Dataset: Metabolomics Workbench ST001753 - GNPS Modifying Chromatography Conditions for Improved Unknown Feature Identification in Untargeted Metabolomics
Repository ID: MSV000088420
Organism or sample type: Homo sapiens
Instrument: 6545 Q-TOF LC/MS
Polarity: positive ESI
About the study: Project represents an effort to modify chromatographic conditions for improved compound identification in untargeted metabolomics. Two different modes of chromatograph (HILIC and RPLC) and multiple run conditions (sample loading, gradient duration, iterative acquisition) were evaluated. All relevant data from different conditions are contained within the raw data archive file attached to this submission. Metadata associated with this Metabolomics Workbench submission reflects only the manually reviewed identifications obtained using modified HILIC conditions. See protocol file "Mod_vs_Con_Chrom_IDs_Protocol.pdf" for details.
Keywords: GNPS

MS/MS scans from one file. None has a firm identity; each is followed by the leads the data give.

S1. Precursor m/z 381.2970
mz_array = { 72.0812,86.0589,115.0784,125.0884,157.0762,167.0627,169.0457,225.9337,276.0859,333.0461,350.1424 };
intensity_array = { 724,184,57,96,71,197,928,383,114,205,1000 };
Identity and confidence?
Low-mass fragments fit 86.0589 C4H8NO+, 72.0812 C4H10N+. No confident formula. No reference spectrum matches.

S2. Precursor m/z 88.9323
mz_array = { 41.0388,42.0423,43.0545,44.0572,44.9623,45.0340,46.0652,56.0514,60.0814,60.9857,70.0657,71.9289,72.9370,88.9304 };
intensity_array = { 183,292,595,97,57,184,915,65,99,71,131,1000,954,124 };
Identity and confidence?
Likely iron adduct ion: FeHO2+.

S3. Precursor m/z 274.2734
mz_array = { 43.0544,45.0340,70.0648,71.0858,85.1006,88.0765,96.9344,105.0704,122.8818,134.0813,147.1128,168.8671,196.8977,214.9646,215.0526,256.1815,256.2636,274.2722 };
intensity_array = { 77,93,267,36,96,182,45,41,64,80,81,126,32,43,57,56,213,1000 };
ann = ["C3H7+","C2H5O+","C4H8N+","C5H11+","C6H13+ (C10H23NO2 lost)","C4H10NO+ (C12H26O lost)","","","","","","","","","","","C16H34NO+ (H2O lost)","C16H36NO2+ precursor"]
What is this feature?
C16H36NO2+; most likely C16H35NO2 as [M+H]+. No structure assigned.
Ranked candidates: Lauryldiethanolamine, CCCCCCCCCCCCN(CCO)CCO as [M+H]+, p=0.10; Palmitic acid, CCCCCCCCCCCCCCCC(=O)O as [M+NH4]+, p=0.06; something else, p=0.84

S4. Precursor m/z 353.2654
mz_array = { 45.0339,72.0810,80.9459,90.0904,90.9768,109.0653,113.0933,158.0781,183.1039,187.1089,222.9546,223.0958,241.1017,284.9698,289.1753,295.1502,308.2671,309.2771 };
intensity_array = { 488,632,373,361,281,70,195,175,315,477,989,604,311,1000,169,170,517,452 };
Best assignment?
Low-mass fragments fit 109.0653 C7H9O+, 90.0904 C4H12NO+, 72.0810 C4H10N+, 45.0339 C2H5O+. No confident formula. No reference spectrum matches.

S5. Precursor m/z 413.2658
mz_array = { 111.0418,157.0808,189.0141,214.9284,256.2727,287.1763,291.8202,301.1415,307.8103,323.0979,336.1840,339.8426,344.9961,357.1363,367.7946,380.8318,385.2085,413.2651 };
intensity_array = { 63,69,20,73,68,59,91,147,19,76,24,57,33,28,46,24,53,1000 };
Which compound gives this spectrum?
Best ion formula, uncertain: C24H38NaO4+.

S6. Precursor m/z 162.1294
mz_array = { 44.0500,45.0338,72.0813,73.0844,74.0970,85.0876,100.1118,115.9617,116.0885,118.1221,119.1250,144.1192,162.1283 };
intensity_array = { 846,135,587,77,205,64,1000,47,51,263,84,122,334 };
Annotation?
Neutral losses: H2O to 144.1192. Low-mass fragments fit 100.1118 C6H14N+, 44.0500 C2H6N+. No confident formula. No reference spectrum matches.

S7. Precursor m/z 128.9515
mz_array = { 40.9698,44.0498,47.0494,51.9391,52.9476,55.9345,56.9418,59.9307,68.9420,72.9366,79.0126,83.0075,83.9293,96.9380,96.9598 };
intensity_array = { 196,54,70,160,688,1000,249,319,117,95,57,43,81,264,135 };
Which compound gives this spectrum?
Reads as inorganic or metal-containing ion.

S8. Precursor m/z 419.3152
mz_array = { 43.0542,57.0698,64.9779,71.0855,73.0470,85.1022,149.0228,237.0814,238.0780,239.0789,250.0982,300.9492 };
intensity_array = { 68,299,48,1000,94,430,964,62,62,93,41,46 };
ann = ["C3H7+","C4H9+","","C5H11+","","","C8H5O3+","","","","",""]
Annotation?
Best ion formula, uncertain: C26H43O4+. The call may need more than this one scan.

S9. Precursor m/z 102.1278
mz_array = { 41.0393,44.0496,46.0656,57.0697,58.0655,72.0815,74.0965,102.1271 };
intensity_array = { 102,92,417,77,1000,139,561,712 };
ann = ["C3H5+ (C3H11N lost)","C2H6N+ (C4H10 lost)","C2H8N+ (C4H8 lost)","C4H9+ (C2H7N lost)","C3H8N+ (C3H8 lost)","C4H10N+ (C2H6 lost)","C4H12N+ (C2H4 lost)","C6H16N+ precursor"]
Annotation?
[M+H]+ of C6H15N, probably Triethylamine, CCN(CC)CC.
Ranked candidates for C6H15N [M+H]+: Triethylamine, CCN(CC)CC, p=0.80; something else, p=0.20

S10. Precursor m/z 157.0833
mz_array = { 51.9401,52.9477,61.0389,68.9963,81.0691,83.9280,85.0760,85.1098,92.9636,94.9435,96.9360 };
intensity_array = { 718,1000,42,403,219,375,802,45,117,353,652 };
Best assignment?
Reads as inorganic or metal-containing ion.

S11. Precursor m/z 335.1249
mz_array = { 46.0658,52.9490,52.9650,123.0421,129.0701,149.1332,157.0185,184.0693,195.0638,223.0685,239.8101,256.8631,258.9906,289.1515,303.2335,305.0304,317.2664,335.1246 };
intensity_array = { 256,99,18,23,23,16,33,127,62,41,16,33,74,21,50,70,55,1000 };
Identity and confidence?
Low-mass fragments fit 129.0701 C10H9+, 46.0658 C2H8N+. No confident formula. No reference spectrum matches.

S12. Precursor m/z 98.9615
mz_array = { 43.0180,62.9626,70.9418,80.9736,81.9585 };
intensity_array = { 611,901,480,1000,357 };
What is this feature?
Reads as inorganic or metal-containing ion.

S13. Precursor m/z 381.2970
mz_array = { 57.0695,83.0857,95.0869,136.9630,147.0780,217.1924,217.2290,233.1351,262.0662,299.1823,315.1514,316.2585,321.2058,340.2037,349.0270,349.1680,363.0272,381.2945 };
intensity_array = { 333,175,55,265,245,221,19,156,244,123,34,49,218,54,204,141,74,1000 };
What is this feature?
Low-mass fragments fit 83.0857 C6H11+, 57.0695 C4H9+. No confident formula. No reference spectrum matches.

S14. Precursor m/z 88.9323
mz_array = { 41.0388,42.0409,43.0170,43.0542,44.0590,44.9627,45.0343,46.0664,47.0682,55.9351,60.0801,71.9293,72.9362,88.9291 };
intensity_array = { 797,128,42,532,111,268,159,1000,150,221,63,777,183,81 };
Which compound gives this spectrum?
Likely iron adduct ion: FeHO2+.

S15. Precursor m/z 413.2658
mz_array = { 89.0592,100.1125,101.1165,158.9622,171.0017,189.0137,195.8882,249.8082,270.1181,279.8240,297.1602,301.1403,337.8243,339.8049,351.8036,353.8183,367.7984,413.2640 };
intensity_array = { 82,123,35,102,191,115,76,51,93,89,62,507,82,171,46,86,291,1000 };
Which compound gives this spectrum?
Tentatively Diisooctyl phthalate, CC(C)CCCCCOC(=O)c1ccccc1C(=O)OCCCCCC(C)C or a related isomer (C24H38O4, [M+Na]+).

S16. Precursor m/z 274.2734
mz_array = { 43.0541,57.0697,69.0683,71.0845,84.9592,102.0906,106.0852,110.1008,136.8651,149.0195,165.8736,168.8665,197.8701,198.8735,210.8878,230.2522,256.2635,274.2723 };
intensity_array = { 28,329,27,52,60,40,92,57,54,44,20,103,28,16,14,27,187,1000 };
ann = ["C3H7+","C4H9+","","C5H11+","","C5H12NO+ (C11H24O lost)","C4H12NO2+ (C12H24 lost)","","","","","","","","","","C16H34NO+ (H2O lost)","C16H36NO2+ precursor"]
What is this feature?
C16H36NO2+; most likely C16H35NO2 as [M+H]+. No structure assigned.
Ranked candidates for C16H35NO2 [M+H]+: Lauryldiethanolamine, CCCCCCCCCCCCN(CCO)CCO, p=0.19; something else, p=0.81

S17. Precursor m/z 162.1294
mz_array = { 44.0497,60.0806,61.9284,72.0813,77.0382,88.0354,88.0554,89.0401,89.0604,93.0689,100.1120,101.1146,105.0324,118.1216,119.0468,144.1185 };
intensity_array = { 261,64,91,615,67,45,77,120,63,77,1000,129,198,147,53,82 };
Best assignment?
Low-mass fragments fit 100.1120 C6H14N+, 60.0806 C3H10N+, 44.0497 C2H6N+. No confident formula. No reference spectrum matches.

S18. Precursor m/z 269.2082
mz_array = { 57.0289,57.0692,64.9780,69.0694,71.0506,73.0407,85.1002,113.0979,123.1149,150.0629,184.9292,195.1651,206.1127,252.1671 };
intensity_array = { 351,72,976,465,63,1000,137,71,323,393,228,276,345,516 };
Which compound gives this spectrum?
Low-mass fragments fit 85.1002 C6H13+, 69.0694 C5H9+, 57.0692 C4H9+. No confident formula. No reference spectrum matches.

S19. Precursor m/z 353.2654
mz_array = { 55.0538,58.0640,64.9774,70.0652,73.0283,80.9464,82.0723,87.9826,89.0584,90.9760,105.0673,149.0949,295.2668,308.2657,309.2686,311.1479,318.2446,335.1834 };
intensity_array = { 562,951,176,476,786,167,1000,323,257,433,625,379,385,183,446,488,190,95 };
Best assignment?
Low-mass fragments fit 73.0283 C3H5O2+, 70.0652 C4H8N+, 58.0640 C3H8N+, 55.0538 C4H7+. Possible markers: 70.0652 (proline immonium). No confident formula. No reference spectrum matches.

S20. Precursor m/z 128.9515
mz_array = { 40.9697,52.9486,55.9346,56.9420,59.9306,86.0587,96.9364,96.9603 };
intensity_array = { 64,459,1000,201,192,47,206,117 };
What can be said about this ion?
Reads as inorganic or metal-containing ion.

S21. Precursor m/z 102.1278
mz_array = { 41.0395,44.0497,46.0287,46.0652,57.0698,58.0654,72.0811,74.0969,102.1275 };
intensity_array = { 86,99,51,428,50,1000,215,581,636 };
ann = ["C3H5+ (C3H11N lost)","C2H6N+ (C4H10 lost)","","C2H8N+ (C4H8 lost)","C4H9+ (C2H7N lost)","C3H8N+ (C3H8 lost)","C4H10N+ (C2H6 lost)","C4H12N+ (C2H4 lost)","C6H16N+ precursor"]
What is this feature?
[M+H]+ of C6H15N, probably Triethylamine, CCN(CC)CC.
Ranked candidates for C6H15N [M+H]+: Triethylamine, CCN(CC)CC, p=0.80; something else, p=0.20

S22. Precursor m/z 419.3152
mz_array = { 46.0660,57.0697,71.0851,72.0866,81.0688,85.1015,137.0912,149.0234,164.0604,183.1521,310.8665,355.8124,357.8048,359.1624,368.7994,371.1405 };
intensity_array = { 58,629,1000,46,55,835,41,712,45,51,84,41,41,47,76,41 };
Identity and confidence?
Formula candidates: C26H43O4+, score 0.80. If right, neutral C26H42O4, [M+H]+. If C26H43O4+: peaks explained: 149.0234 C8H5O3+, 85.1015 C6H13+, 81.0688 C6H9+, 71.0851 C5H11+, 57.0697 C4H9+. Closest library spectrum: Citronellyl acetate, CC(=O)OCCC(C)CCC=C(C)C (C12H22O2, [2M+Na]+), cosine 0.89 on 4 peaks; too weak to name it.

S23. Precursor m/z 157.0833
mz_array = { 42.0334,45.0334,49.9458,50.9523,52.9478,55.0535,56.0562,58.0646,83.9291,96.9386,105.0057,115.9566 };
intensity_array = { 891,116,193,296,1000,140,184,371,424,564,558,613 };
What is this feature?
Low-mass fragments fit 55.0535 C4H7+, 45.0334 C2H5O+. No confident formula. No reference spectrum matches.

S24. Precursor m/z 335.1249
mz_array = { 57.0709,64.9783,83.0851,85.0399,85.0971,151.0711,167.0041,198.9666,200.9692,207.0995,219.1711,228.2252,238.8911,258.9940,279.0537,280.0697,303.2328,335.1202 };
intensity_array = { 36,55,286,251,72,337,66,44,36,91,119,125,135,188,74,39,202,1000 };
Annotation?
Low-mass fragments fit 85.0399 C3H5N2O+, 83.0851 C6H11+. No confident formula. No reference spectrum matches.

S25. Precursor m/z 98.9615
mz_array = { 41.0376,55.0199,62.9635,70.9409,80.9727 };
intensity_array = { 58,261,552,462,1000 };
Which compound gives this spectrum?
Reads as inorganic or metal-containing ion.
